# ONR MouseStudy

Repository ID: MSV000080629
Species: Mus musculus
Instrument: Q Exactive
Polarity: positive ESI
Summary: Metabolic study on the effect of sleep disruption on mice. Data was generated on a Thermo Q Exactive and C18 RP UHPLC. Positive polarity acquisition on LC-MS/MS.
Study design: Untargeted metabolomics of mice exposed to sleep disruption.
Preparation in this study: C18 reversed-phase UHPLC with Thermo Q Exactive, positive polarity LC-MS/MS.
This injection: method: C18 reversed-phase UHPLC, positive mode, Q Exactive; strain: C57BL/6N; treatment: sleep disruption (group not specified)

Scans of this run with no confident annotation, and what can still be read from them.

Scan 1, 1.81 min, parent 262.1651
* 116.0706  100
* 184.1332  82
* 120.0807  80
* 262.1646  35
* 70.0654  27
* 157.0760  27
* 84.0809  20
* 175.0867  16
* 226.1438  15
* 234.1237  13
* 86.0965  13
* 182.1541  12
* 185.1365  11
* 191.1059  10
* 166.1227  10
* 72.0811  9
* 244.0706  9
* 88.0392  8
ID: C12H24NO5+; most likely C12H23NO5 as [M+H]+. No structure assigned.
Peak assignments: m/z 70.0654 C4H8N+ | m/z 72.0811 C4H10N+ | m/z 84.0809 C5H10N+ | m/z 86.0965 C5H12N+ | m/z 88.0392 C3H6NO2+ | m/z 116.0706 C5H10NO2+ | m/z 120.0807 C8H10N+ | m/z 166.1227 C10H16NO+ | m/z 182.1541 C11H20NO+ | m/z 184.1332 C10H18NO2+ | m/z 191.1059 C12H15O2+ | m/z 226.1438 C12H20NO3+ | m/z 262.1646 precursor

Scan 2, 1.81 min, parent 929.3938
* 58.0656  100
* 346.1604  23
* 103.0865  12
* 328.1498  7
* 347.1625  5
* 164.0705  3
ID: By mass alone: 103.0865 C4H11N2O+, 58.0656 C3H8N+.

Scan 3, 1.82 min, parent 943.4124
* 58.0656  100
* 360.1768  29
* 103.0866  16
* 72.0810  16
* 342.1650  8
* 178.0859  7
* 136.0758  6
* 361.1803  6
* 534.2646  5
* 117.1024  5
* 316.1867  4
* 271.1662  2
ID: By mass alone: 103.0866 C4H11N2O+, 72.0810 C4H10N+, 58.0656 C3H8N+.

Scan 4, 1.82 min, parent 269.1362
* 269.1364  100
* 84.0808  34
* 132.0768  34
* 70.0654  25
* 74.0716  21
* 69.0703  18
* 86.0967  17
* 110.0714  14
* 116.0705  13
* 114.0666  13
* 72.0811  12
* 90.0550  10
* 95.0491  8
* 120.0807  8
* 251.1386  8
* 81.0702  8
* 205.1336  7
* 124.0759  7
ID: By mass alone: 120.0807 C8H10N+, 116.0705 C5H10NO2+, 90.0550 C3H8NO2+, 86.0967 C5H12N+, 84.0808 C5H10N+, 81.0702 C6H9+, 74.0716 C2H8N3+, 72.0811 C4H10N+, 70.0654 C4H8N+, 69.0703 C5H9+. Possible markers: 120.0807 (phenylalanine immonium), 86.0967 (leucine or isoleucine immonium), 84.0808 (lysine or pipecolate immonium).

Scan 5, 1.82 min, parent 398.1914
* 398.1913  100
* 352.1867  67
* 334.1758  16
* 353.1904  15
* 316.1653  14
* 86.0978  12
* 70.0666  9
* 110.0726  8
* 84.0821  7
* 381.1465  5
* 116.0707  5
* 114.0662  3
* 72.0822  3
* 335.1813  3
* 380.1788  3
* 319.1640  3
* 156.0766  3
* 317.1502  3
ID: Tentative composition C18H28N3O7+.
Peak assignments: m/z 114.0662 C4H8N3O+ | m/z 116.0707 C5H10NO2+ | m/z 156.0766 C6H10N3O2+ | m/z 316.1653 C17H22N3O3+ | m/z 317.1502 C17H21N2O4+ | m/z 319.1640 C17H23N2O4+ | m/z 334.1758 C17H24N3O4+ | m/z 352.1867 C17H26N3O5+ | m/z 398.1913 precursor

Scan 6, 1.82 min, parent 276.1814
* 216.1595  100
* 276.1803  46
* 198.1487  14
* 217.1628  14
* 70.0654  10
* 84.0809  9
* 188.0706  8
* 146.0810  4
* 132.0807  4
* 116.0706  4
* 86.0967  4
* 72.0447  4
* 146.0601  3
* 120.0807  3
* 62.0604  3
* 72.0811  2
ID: C13H26NO5+; most likely C13H25NO5 as [M+H]+. No structure assigned.
Peak assignments: m/z 70.0654 C4H8N+ | m/z 84.0809 C5H10N+ | m/z 116.0706 C5H10NO2+ | m/z 132.0807 C9H10N+ | m/z 146.0810 C6H12NO3+ | m/z 198.1487 C11H20NO2+ | m/z 216.1595 C11H22NO3+ | m/z 276.1803 precursor

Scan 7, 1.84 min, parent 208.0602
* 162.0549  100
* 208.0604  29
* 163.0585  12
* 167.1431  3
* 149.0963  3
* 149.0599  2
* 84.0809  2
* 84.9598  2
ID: C10H10NO4+; most likely C10H9NO4 as [M+H]+. No structure assigned.
Peak assignments: m/z 162.0549 C9H8NO2+ | m/z 208.0604 precursor

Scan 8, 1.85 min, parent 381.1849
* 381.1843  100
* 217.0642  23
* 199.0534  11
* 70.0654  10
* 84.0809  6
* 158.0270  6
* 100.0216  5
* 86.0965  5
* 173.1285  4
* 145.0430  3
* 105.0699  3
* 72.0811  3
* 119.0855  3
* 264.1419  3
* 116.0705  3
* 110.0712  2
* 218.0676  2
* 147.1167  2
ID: By mass alone: 147.1167 C11H15+, 119.0855 C9H11+, 116.0705 C5H10NO2+, 105.0699 C8H9+, 86.0965 C5H12N+, 84.0809 C5H10N+, 72.0811 C4H10N+, 70.0654 C4H8N+. Possible markers: 86.0965 (leucine or isoleucine immonium), 84.0809 (lysine or pipecolate immonium), 70.0654 (proline immonium). Formula candidates: C19H29N2O4S+ (score 0.28, explains 93%).

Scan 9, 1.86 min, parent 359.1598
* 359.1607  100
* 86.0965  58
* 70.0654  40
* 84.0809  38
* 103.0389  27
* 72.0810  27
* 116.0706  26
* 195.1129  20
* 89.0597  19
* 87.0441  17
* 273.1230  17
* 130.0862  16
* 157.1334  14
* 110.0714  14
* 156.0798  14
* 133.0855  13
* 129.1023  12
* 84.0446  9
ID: Mass differences fit C8H13NO5 to 156.0798. By mass alone: 116.0706 C5H10NO2+, 103.0389 C4H7O3+, 89.0597 C4H9O2+, 87.0441 C4H7O2+, 86.0965 C5H12N+, 84.0809 C5H10N+, 84.0446 C4H6NO+, 72.0810 C4H10N+, 70.0654 C4H8N+. Possible markers: 89.0597 (polyethylene glycol unit), 86.0965 (leucine or isoleucine immonium), 84.0809 (lysine or pipecolate immonium). Formula candidates: C19H23N2O5+ (score 0.49, explains 92%).

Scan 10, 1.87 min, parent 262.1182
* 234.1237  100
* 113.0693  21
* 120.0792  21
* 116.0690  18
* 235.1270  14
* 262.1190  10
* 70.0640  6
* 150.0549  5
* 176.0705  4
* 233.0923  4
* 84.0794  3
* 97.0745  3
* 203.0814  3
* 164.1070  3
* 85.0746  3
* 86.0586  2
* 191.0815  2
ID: Mass differences fit CO to 234.1237. By mass alone: 70.0640 C4H8N+. Formula candidates: C13H16N3O3+ (score 0.10, explains 50%).

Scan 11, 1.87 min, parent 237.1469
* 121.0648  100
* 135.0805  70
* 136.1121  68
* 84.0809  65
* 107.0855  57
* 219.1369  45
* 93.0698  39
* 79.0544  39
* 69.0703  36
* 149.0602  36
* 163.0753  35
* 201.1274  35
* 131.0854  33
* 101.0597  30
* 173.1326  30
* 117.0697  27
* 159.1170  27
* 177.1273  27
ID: Mass differences fit H2O to 219.1369. By mass alone: 173.1326 C13H17+, 159.1170 C12H15+, 131.0854 C10H11+, 117.0697 C9H9+, 107.0855 C8H11+, 93.0698 C7H9+, 84.0809 C5H10N+, 79.0544 C6H7+, 69.0703 C5H9+. Possible markers: 84.0809 (lysine or pipecolate immonium).

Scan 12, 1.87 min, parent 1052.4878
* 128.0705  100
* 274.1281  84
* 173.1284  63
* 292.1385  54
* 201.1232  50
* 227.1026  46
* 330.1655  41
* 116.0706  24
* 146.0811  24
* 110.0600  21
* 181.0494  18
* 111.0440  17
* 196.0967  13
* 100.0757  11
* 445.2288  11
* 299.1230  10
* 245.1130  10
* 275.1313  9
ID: By mass alone: 146.0811 C6H12NO3+, 116.0706 C5H10NO2+.

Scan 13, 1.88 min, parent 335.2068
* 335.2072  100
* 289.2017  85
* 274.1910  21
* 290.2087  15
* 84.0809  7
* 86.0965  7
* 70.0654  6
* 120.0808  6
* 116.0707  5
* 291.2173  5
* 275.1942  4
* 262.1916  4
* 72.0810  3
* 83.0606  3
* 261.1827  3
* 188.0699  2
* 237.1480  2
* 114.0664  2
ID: Tentative composition C17H27N4O3+. This scan alone may not settle the call.
Peak assignments: m/z 70.0654 C4H8N+ | m/z 84.0809 C5H10N+ | m/z 86.0965 C5H12N+ | m/z 116.0707 C5H10NO2+ | m/z 120.0808 C8H10N+ | m/z 262.1916 C15H24N3O+ | m/z 274.1910 C16H24N3O+ | m/z 289.2017 C16H25N4O+ | m/z 290.2087 C16H26N4O+• | m/z 291.2173 C16H27N4O+ | m/z 335.2072 precursor

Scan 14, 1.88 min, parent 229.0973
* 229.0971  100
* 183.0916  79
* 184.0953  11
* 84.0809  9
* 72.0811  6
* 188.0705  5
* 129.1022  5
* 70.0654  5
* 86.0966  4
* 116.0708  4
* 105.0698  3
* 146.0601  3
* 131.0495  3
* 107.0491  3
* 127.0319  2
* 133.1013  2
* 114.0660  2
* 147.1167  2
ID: Tentative composition C13H13N2O2+.
Peak assignments: m/z 70.0654 C4H8N+ | m/z 183.0916 C12H11N2+ | m/z 188.0705 C11H10NO2+ | m/z 229.0971 precursor
Possible structures for C13H12N2O2 [M+H]+ (probability): CC1=NC(C(=O)O)Cc2c1[nH]c1ccccc21: 0.32 | none of these: 0.68

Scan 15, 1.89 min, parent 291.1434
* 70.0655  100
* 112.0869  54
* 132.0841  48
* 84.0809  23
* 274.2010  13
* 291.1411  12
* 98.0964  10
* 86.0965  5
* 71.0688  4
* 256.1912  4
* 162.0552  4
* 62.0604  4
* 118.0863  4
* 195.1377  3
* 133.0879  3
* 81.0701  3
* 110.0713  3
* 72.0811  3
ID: By mass alone: 98.0964 C6H12N+, 84.0809 C5H10N+, 70.0655 C4H8N+. Possible markers: 84.0809 (lysine or pipecolate immonium), 70.0655 (proline immonium).
